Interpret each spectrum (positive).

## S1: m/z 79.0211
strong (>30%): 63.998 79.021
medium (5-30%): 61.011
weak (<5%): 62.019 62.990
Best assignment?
C2H6OS, seen as [M+H]+; assigned to Dimethyl sulfoxide, C[S+](C)[O-]. Confidence 0.90. tR 958 s.
Peak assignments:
- 79.021 C2H7OS+ (precursor)
- 61.011 C2H5S+
Structure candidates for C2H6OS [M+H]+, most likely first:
- Dimethyl sulfoxide, C[S+](C)[O-] 90%
- something else 10%

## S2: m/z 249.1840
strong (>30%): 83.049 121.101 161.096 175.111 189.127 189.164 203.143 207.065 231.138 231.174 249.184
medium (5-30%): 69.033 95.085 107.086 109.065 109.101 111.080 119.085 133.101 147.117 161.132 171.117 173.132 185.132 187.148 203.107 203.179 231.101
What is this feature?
The ion is C16H25O2+. Confidence 0.99. tR 959 s.
Peak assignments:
- 249.184 C16H25O2+ (precursor)
- 231.174 C16H23O+
- 203.179 C15H23+
- 203.143 C14H19O+
- 189.164 C14H21+
- 189.127 C13H17O+
- 187.148 C14H19+
- 185.132 C14H17+
- 175.111 C12H15O+
- 173.132 C13H17+
- 171.117 C13H15+
- 161.132 C12H17+
- 161.096 C11H13O+
- 147.117 C11H15+
- 133.101 C10H13+
- 121.101 C9H13+
- 119.085 C9H11+
- 111.080 C7H11O+
- 109.101 C8H13+
- 109.065 C7H9O+
- 107.086 C8H11+
- 95.085 C7H11+
- 83.049 C5H7O+
- 69.033 C4H5O+

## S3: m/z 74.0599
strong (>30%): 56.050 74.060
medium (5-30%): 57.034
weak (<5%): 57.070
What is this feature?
Ion formula probably C3H8NO+. Confidence 0.89. tR 960 s.
Peak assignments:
- 74.060 C3H8NO+ (precursor)
- 57.034 C3H5O+
- 56.050 C3H6N+
Structure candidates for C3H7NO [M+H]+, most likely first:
- 2-aminoprop-2-en-1-ol, C=C(N)CO 15%
- N-Methylacetamide, CNC(C)=O 11%
- Propanamide, CCC(N)=O 9%
- 3-aminoprop-2-en-1-ol, NC=CCO 8%
- Aminoacetone, CC(=O)CN 7%
- something else 50%

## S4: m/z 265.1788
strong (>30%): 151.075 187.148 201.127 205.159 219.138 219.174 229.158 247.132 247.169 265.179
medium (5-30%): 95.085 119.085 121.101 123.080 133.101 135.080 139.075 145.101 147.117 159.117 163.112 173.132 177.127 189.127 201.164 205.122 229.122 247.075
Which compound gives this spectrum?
Ion formula probably C16H25O3+. Confidence 0.88. tR 960 s.
Peak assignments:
- 265.179 C16H25O3+ (precursor)
- 247.169 C16H23O2+
- 229.158 C16H21O+
- 219.174 C15H23O+
- 219.138 C14H19O2+
- 205.159 C14H21O+
- 205.122 C13H17O2+
- 201.164 C15H21+
- 201.127 C14H17O+
- 189.127 C13H17O+
- 187.148 C14H19+
- 177.127 C12H17O+
- 173.132 C13H17+
- 163.112 C11H15O+
- 159.117 C12H15+
- 151.075 C9H11O2+
- 147.117 C11H15+
- 145.101 C11H13+
- 139.075 C8H11O2+
- 135.080 C9H11O+
- 133.101 C10H13+
- 123.080 C8H11O+
- 121.101 C9H13+
- 119.085 C9H11+
- 95.085 C7H11+

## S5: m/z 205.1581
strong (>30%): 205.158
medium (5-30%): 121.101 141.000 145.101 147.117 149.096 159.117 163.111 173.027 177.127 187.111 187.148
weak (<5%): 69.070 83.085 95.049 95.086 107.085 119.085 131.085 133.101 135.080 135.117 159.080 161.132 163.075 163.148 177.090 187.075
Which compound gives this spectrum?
The ion is C14H21O+. Confidence 1.00. tR 960 s.
Peak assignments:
- 205.158 C14H21O+ (precursor)
- 187.148 C14H19+
- 177.127 C12H17O+
- 163.148 C12H19+
- 163.111 C11H15O+
- 161.132 C12H17+
- 159.117 C12H15+
- 149.096 C10H13O+
- 147.117 C11H15+
- 145.101 C11H13+
- 135.117 C10H15+
- 135.080 C9H11O+
- 133.101 C10H13+
- 131.085 C10H11+
- 121.101 C9H13+
- 119.085 C9H11+
- 107.085 C8H11+
- 95.086 C7H11+
- 95.049 C6H7O+
- 83.085 C6H11+
- 69.070 C5H9+

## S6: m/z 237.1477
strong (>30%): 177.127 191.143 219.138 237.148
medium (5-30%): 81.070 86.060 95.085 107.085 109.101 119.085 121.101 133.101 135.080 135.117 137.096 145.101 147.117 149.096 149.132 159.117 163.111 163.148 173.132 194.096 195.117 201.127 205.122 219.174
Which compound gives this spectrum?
Likely formula C14H20O3 ([M+H]+, ion C14H21O3+). Confidence 0.78. tR 960 s.
Peak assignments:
- 237.148 C14H21O3+ (precursor)
- 219.138 C14H19O2+
- 205.122 C13H17O2+
- 201.127 C14H17O+
- 191.143 C13H19O+
- 177.127 C12H17O+
- 173.132 C13H17+
- 163.148 C12H19+
- 163.111 C11H15O+
- 159.117 C12H15+
- 149.132 C11H17+
- 149.096 C10H13O+
- 147.117 C11H15+
- 145.101 C11H13+
- 137.096 C9H13O+
- 135.117 C10H15+
- 135.080 C9H11O+
- 133.101 C10H13+
- 121.101 C9H13+
- 119.085 C9H11+
- 109.101 C8H13+
- 107.085 C8H11+
- 95.085 C7H11+
- 81.070 C6H9+

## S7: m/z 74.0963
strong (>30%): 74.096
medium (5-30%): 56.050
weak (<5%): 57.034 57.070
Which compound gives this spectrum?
Ion formula probably C4H12N+. Possibly formed in the source. tR 961 s.

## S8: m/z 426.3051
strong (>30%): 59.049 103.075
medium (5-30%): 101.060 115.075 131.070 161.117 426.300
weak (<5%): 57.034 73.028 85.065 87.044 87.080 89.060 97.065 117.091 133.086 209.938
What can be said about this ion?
Likely formula C20H40O8 ([M+NH4]+, ion C20H44NO8+). Confidence 0.82. tR 961 s.
Peak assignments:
- 161.117 C8H17O3+
- 131.070 C6H11O3+
- 115.075 C6H11O2+
- 103.075 C5H11O2+
- 101.060 C5H9O2+
- 59.049 C3H7O+
- 57.034 C3H5O+

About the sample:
MS platform: Q Exactive HF
Study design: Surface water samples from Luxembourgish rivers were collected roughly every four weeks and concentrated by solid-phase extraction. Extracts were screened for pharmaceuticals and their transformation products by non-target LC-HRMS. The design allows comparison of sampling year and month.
Run details: method: LC-HRMS Q Exactive HF, positive mode; material: river surface water; extract: solid-phase extraction (HLB disk), acetonitrile/water 10:90; setting: river, Luxembourg monitoring
Project: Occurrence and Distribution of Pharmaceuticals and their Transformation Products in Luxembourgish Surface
